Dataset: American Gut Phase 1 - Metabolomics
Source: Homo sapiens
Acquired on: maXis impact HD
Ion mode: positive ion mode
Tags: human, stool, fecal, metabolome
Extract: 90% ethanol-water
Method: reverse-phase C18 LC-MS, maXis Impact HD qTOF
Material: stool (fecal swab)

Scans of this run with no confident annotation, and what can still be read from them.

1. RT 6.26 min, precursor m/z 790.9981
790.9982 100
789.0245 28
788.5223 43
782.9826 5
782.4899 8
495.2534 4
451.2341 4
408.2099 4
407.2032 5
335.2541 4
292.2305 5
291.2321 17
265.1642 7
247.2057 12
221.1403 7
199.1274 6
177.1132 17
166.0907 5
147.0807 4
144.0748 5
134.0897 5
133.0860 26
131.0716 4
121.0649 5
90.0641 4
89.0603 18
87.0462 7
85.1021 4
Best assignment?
Fragments with one fitting formula: 133.0860 C6H13O3+, 121.0649 C8H9O+, 89.0603 C4H9O2+. Possible markers: 133.0860 (polyethylene glycol unit), 89.0603 (polyethylene glycol unit). No confident formula. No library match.

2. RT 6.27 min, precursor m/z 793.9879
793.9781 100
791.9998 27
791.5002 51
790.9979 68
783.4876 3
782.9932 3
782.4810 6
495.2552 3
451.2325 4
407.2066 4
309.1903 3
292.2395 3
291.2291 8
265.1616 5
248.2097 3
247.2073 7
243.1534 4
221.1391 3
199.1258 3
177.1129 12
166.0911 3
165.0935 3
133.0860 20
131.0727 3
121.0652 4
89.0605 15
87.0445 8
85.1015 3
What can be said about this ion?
Fragments with one fitting formula: 133.0860 C6H13O3+, 121.0652 C8H9O+, 89.0605 C4H9O2+, 87.0445 C4H7O2+, 85.1015 C6H13+. Possible markers: 133.0860 (polyethylene glycol unit), 89.0605 (polyethylene glycol unit). No confident formula. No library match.

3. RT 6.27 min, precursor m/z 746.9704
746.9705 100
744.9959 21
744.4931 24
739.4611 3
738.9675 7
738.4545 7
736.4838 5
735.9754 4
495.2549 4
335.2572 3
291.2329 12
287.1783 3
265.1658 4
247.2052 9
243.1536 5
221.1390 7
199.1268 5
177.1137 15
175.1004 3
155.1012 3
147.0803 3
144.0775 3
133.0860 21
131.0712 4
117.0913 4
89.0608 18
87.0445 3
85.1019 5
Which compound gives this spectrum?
Fragments with one fitting formula: 133.0860 C6H13O3+, 117.0913 C6H13O2+, 87.0445 C4H7O2+, 85.1019 C6H13+. Possible markers: 133.0860 (polyethylene glycol unit). No confident formula. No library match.

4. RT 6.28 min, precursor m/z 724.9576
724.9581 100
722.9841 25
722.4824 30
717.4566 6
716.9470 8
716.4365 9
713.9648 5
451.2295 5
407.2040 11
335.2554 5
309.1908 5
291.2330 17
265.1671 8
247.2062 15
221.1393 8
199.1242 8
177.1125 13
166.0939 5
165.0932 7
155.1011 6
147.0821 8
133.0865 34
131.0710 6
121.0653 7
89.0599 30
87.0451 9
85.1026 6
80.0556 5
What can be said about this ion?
Fragments with one fitting formula: 133.0865 C6H13O3+, 121.0653 C8H9O+, 89.0599 C4H9O2+. Possible markers: 133.0865 (polyethylene glycol unit), 89.0599 (polyethylene glycol unit). No confident formula. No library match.

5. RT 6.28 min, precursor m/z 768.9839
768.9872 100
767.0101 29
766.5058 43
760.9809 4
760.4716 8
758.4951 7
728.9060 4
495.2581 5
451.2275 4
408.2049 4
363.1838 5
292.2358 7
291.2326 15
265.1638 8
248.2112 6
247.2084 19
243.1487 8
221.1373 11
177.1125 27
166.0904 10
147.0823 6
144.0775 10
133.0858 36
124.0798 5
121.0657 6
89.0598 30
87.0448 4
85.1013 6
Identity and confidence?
Fragments with one fitting formula: 89.0598 C4H9O2+, 87.0448 C4H7O2+, 85.1013 C6H13+. Possible markers: 89.0598 (polyethylene glycol unit). No confident formula. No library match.

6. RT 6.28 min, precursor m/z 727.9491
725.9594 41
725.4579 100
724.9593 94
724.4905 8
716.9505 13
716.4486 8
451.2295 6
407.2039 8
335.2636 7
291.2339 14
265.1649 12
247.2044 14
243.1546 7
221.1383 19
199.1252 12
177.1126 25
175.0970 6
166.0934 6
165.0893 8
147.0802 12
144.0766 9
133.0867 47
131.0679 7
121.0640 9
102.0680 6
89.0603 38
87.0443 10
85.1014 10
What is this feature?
Fragments with one fitting formula: 89.0603 C4H9O2+, 87.0443 C4H7O2+, 85.1014 C6H13+. Possible markers: 89.0603 (polyethylene glycol unit). No confident formula. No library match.

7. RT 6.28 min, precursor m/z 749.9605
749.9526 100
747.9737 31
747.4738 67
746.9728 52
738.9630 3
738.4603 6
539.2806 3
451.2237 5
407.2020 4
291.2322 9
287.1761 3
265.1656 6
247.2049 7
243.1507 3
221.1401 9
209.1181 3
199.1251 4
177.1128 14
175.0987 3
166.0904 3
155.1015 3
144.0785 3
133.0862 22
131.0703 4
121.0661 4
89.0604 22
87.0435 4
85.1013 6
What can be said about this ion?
Fragments with one fitting formula: 133.0862 C6H13O3+, 131.0703 C6H11O3+, 89.0604 C4H9O2+, 87.0435 C4H7O2+, 85.1013 C6H13+. Possible markers: 133.0862 (polyethylene glycol unit), 89.0604 (polyethylene glycol unit). No confident formula. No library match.

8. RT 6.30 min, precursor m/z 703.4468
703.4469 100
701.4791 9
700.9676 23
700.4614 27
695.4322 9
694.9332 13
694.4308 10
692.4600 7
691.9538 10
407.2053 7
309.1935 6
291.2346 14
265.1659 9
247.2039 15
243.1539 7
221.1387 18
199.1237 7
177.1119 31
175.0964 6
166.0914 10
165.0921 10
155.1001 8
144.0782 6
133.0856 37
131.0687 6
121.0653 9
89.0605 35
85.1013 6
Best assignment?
Fragments with one fitting formula: 121.0653 C8H9O+, 89.0605 C4H9O2+, 85.1013 C6H13+. Possible markers: 89.0605 (polyethylene glycol unit). No confident formula. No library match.

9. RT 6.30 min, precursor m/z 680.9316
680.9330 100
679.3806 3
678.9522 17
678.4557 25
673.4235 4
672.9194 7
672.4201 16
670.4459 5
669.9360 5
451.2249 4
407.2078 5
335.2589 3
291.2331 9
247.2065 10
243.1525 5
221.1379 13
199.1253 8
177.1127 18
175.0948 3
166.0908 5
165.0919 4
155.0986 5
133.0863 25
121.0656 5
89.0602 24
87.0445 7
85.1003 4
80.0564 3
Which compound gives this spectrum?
Fragments with one fitting formula: 133.0863 C6H13O3+, 89.0602 C4H9O2+, 87.0445 C4H7O2+, 85.1003 C6H13+. Possible markers: 133.0863 (polyethylene glycol unit), 89.0602 (polyethylene glycol unit). No confident formula. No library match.

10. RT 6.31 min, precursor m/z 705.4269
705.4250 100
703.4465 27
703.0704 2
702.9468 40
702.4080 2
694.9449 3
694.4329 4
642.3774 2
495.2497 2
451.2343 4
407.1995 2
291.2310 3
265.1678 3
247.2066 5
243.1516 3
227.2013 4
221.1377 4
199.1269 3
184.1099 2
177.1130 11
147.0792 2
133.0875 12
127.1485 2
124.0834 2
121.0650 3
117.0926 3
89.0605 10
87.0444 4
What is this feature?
Fragments with one fitting formula: 127.1485 C9H19+, 121.0650 C8H9O+, 89.0605 C4H9O2+, 87.0444 C4H7O2+. Possible markers: 89.0605 (polyethylene glycol unit). No confident formula. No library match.

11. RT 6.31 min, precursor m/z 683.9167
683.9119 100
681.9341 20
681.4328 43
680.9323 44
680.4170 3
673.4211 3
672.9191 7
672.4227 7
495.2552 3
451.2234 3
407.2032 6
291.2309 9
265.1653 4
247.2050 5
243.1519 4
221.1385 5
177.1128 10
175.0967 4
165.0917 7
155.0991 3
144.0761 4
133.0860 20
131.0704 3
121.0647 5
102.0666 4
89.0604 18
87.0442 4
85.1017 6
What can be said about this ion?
Fragments with one fitting formula: 165.0917 C10H13O2+, 144.0761 C5H10N3O2+, 133.0860 C6H13O3+, 89.0604 C4H9O2+, 85.1017 C6H13+. Possible markers: 133.0860 (polyethylene glycol unit), 89.0604 (polyethylene glycol unit). No confident formula. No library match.

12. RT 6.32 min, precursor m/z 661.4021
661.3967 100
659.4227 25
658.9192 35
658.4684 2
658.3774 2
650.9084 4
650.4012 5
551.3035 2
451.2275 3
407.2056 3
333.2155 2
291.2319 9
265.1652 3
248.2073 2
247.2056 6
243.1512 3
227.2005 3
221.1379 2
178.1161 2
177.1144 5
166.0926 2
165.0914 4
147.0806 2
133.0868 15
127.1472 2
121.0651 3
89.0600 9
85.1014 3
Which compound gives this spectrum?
Fragment formulas: 291.2319 C19H31O2+, 247.2056 C17H27O+, 165.0914 C10H13O2+, 89.0600 C4H9O2+. Best ion formula, uncertain: C30H61O15+.

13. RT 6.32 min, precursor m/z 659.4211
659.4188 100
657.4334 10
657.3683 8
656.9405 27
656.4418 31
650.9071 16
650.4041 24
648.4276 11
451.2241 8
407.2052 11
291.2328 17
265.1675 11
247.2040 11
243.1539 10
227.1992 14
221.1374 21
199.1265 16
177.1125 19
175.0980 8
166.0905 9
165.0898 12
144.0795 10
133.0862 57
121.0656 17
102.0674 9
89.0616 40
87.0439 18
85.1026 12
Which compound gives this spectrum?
Fragments with one fitting formula: 133.0862 C6H13O3+, 87.0439 C4H7O2+. Possible markers: 133.0862 (polyethylene glycol unit). No confident formula. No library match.

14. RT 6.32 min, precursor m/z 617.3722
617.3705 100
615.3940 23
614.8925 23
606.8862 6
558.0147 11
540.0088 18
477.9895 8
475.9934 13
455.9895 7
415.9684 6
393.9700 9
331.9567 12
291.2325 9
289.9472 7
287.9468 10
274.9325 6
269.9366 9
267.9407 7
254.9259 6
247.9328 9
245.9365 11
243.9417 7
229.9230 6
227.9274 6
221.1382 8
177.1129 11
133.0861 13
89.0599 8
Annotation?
Fragments with one fitting formula: 133.0861 C6H13O3+, 89.0599 C4H9O2+. Possible markers: 133.0861 (polyethylene glycol unit), 89.0599 (polyethylene glycol unit). No confident formula. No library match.

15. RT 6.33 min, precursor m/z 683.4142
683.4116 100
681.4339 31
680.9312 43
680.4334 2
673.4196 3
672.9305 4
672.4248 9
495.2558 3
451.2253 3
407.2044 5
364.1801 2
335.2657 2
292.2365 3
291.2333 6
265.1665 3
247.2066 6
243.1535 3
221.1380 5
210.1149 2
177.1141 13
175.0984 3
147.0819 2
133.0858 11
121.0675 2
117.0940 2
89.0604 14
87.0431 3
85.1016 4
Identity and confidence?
Fragments with one fitting formula: 89.0604 C4H9O2+, 87.0431 C4H7O2+, 85.1016 C6H13+. Possible markers: 89.0604 (polyethylene glycol unit). No confident formula. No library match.

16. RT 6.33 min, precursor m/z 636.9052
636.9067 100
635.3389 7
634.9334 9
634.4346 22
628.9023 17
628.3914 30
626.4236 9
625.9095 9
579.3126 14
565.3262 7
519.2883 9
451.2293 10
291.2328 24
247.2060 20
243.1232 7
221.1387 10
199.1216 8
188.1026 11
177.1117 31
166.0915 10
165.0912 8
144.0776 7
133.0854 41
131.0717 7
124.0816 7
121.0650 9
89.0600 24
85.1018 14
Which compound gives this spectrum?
Fragments with one fitting formula: 121.0650 C8H9O+, 89.0600 C4H9O2+, 85.1018 C6H13+. Possible markers: 89.0600 (polyethylene glycol unit). No confident formula. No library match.

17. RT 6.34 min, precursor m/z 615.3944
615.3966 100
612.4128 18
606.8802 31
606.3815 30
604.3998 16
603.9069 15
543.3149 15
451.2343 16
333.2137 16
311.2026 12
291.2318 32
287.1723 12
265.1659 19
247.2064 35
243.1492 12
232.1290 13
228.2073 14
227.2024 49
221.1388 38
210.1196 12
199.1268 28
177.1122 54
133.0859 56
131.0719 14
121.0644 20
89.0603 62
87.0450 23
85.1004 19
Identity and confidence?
Best ion formula, uncertain: C29H59O13+. This scan alone may not settle the call.

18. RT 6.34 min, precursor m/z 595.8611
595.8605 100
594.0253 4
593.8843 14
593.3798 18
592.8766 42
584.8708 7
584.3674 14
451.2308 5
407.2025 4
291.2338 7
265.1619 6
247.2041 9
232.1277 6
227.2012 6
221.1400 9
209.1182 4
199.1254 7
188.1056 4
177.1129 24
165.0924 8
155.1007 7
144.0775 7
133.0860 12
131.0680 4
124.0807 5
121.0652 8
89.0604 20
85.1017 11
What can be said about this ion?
Fragments with one fitting formula: 133.0860 C6H13O3+, 121.0652 C8H9O+, 89.0604 C4H9O2+, 85.1017 C6H13+. Possible markers: 133.0860 (polyethylene glycol unit), 89.0604 (polyethylene glycol unit). No confident formula. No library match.

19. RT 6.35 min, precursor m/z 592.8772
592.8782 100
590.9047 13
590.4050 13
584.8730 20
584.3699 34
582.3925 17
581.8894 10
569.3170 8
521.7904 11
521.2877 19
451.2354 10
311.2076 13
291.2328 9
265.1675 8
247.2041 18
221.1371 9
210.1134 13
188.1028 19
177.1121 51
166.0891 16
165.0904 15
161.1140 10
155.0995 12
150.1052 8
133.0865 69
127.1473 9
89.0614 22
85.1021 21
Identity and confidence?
Fragments with one fitting formula: 133.0865 C6H13O3+, 127.1473 C9H19+. Possible markers: 133.0865 (polyethylene glycol unit). No confident formula. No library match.
